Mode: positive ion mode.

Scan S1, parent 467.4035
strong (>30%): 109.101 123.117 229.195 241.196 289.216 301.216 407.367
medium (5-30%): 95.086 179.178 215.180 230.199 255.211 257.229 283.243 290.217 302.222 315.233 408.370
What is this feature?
Fragments with one fitting formula: 95.086 C7H11+. It comes off at 14.5 min.

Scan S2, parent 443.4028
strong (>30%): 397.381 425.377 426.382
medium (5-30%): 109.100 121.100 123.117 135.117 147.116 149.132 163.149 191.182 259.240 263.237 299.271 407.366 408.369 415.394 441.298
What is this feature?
Fragments with one fitting formula: 163.149 C12H19+. It comes off at 14.5 min.

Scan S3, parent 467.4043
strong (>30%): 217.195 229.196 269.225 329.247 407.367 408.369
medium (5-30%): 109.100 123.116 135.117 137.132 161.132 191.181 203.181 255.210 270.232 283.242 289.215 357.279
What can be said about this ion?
No confident match or formula. It comes off at 14.4 min.

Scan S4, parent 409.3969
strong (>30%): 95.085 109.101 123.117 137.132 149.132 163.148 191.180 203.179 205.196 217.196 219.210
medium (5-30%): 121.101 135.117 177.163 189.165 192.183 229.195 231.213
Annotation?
Fragments with one fitting formula: 163.148 C12H19+, 135.117 C10H15+. It comes off at 14.5 min.

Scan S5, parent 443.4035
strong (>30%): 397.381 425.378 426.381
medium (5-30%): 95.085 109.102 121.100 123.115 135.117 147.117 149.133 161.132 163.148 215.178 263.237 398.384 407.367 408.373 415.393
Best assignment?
Fragments with one fitting formula: 149.133 C11H17+, 135.117 C10H15+, 109.102 C8H13+. It comes off at 14.4 min.

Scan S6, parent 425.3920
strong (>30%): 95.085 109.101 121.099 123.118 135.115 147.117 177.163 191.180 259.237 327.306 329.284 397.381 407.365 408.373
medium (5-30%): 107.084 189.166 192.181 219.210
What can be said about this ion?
Fragments with one fitting formula: 123.118 C9H15+. It comes off at 14.4 min.

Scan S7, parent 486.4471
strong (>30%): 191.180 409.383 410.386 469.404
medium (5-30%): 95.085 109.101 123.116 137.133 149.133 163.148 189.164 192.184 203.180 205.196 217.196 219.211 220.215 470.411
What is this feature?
Fragments with one fitting formula: 149.133 C11H17+, 137.133 C10H17+. It comes off at 14.6 min.

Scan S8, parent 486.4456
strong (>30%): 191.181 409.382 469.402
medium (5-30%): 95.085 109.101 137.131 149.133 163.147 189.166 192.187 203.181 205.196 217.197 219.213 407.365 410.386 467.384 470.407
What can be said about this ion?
Fragments with one fitting formula: 149.133 C11H17+. It comes off at 14.5 min.

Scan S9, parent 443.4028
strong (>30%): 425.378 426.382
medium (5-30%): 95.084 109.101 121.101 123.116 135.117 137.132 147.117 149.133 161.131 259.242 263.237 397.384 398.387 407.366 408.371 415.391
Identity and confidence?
Fragments with one fitting formula: 149.133 C11H17+, 135.117 C10H15+. It comes off at 14.4 min.

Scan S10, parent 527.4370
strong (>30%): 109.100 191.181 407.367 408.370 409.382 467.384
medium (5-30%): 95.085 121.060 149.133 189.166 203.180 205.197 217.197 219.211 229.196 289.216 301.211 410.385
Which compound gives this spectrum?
Fragments with one fitting formula: 149.133 C11H17+. It comes off at 14.5 min.

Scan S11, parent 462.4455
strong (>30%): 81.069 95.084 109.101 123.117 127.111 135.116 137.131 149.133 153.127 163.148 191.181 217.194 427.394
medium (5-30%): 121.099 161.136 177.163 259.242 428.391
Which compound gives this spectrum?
Fragments with one fitting formula: 163.148 C12H19+, 149.133 C11H17+, 109.101 C8H13+. It comes off at 14.5 min.

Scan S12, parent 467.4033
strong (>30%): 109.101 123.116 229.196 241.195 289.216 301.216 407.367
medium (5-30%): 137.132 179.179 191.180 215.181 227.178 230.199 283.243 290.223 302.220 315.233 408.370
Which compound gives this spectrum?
Unknown. It comes off at 14.5 min.

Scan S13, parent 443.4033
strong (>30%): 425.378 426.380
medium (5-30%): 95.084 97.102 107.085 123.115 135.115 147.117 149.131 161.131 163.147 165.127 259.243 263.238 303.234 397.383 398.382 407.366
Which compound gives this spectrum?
Fragments with one fitting formula: 97.102 C7H13+. It comes off at 14.3 min.

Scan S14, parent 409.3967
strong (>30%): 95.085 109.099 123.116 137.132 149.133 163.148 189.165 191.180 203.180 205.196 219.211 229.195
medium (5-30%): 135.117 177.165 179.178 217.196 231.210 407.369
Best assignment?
Fragments with one fitting formula: 149.133 C11H17+, 135.117 C10H15+. It comes off at 14.5 min.

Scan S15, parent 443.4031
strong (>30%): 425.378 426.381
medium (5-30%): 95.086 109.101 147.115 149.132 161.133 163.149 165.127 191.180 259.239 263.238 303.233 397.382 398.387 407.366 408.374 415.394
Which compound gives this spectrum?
Fragments with one fitting formula: 163.149 C12H19+, 109.101 C8H13+, 95.086 C7H11+. It comes off at 14.4 min.

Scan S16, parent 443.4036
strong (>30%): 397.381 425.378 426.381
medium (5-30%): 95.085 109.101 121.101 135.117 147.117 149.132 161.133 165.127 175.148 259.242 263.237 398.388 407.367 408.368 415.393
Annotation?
Unknown. It comes off at 14.4 min.

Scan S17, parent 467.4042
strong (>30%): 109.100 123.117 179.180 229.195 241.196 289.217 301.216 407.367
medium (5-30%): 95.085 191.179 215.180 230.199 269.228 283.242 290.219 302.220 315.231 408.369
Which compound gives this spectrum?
No confident match or formula. It comes off at 14.5 min.

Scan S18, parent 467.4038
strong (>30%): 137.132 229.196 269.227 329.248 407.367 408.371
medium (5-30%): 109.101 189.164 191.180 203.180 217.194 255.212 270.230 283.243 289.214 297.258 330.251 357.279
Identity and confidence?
Unknown. It comes off at 14.3 min.

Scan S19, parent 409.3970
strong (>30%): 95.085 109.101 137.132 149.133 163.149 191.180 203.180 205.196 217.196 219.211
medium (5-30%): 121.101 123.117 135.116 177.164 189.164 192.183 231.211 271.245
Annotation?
Fragments with one fitting formula: 163.149 C12H19+, 149.133 C11H17+. It comes off at 14.6 min.

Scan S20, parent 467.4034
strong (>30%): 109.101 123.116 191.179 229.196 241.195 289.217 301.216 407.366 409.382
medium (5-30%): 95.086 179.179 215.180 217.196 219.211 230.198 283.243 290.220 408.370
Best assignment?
No annotation. It comes off at 14.5 min.

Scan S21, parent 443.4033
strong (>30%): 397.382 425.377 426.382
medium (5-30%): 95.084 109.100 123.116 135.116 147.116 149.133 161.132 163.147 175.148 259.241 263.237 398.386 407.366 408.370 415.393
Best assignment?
Fragments with one fitting formula: 149.133 C11H17+. It comes off at 14.4 min.

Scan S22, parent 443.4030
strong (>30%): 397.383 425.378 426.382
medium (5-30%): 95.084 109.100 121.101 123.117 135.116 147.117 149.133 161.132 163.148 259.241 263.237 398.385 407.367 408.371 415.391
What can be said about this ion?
Fragments with one fitting formula: 149.133 C11H17+. It comes off at 14.4 min.

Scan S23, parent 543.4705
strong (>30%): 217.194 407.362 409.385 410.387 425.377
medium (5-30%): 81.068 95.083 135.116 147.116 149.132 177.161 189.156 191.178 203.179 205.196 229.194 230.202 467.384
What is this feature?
Unknown. It comes off at 14.4 min.

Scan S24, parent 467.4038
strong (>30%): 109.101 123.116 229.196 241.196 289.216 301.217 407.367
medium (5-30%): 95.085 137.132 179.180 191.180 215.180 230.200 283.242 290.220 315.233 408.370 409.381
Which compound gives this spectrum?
Unknown. It comes off at 14.5 min.

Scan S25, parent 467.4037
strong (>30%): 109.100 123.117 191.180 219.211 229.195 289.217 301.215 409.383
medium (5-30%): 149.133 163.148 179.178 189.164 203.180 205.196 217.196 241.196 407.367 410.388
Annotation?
Fragments with one fitting formula: 149.133 C11H17+, 123.117 C9H15+. It comes off at 14.5 min.

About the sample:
Source given for the study: eudicotyledons
Mass spectrometer: Maxis II q-TOF
Preparation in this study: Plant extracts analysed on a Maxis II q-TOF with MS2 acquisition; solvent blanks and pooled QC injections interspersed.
Title: Various plant parts
Repository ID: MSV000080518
